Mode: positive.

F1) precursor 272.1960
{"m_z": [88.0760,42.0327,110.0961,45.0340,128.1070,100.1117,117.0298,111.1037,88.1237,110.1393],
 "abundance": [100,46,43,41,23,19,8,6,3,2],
 "annotation": ["C4H10NO+ (C9H16N2O2 lost)","","C7H12N+ (C6H14N2O3 lost)","C2H5O+","C7H14NO+ (C6H12N2O2 lost)","C6H14N+ (C7H12N2O3 lost)","C3H5N2O3+ (C10H21N lost)","","",""]}
Result: Ion C13H26N3O3+, likely [M+H]+ of C13H25N3O3; structure open. A better scan would help confirm this. Estimated probability 0.73. Eluted at 1028 s.

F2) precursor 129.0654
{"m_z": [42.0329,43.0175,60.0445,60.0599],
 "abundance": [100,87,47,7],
 "annotation": ["C2H4N+ (C3H5NO2 lost)","C2H3O+ (C3H6N2O lost)","C2H6NO+ (C3H3NO lost)",""]}
Result: Ion formula C5H9N2O2+; adduct and structure open. A better scan would help confirm this. Estimated probability 0.98. Eluted at 1031 s.

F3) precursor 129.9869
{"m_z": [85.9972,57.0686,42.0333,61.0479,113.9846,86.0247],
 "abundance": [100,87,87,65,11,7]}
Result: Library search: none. Formula: undetermined. Precursor loses CO2 to 85.9972. Eluted at 1031 s.

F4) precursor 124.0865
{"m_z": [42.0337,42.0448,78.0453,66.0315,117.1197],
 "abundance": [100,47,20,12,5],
 "annotation": ["C2H4N+ (C4H6N2 lost)","","","",""]}
Result: Ion C6H10N3+, likely [M+H]+ of C6H9N3; structure open. Estimated probability 0.74. Eluted at 1034 s.
Possible structures for C6H9N3 [M+H]+ (probability): 2-amino-4,6-dimethylpyrimidine, Cc1cc(C)nc(N)n1, p=0.33; 2,5-dimethylpyrimidin-4-amine, Cc1ncc(C)c(N)n1, p=0.05; not listed, p=0.62

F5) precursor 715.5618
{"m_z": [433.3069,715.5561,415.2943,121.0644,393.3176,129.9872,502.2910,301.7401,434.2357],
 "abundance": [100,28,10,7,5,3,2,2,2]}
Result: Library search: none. Candidate ion formulas, none certain: C43H75N2O6+ (score 0.16, explains 58%). Small ions: 121.0644 C8H9O+. Eluted at 1037 s.

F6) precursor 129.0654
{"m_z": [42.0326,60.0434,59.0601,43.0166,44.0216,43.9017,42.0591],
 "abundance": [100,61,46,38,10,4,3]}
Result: Ion formula C5H9N2O2+; adduct and structure open. A better scan would help confirm this. Eluted at 1040 s.

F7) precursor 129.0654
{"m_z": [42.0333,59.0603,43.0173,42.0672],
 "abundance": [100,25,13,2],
 "annotation": ["C2H4N+ (C3H5NO2 lost)","C2H7N2+ (C3H2O2 lost)","C2H3O+ (C3H6N2O lost)",""]}
Result: Tentative composition C5H9N2O2+. Estimated probability 0.51. Eluted at 1040 s.
Possible structures (probability): CC(=O)NCC(N)C(=O)O as [M+H-H2O]+, p=0.09; N-(2-oxoazetidin-3-yl)acetamide, CC(=O)NC1CNC1=O as [M+H]+, p=0.04; not listed, p=0.87

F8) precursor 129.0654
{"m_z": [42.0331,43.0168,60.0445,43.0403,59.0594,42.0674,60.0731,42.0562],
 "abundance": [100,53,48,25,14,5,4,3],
 "annotation": ["C2H4N+ (C3H5NO2 lost)","C2H3O+ (C3H6N2O lost)","C2H6NO+ (C3H3NO lost)","","C2H7N2+ (C3H2O2 lost)","","",""]}
Result: Tentative composition C5H9N2O2+. Estimated probability 0.51. Eluted at 1043 s.
Possible structures (probability): CC(=O)NCC(N)C(=O)O as [M+H-H2O]+, p=0.09; N-(2-oxoazetidin-3-yl)acetamide, CC(=O)NC1CNC1=O as [M+H]+, p=0.04; not listed, p=0.87

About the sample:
Organism: Aspergillus section Flavi
MS platform: Agilent Quadrupole Time-of-Flight LC/MS
Time: 7 days
Medium: Czapek yeast agar (CYA)
Material: agar culture plugs
Extract: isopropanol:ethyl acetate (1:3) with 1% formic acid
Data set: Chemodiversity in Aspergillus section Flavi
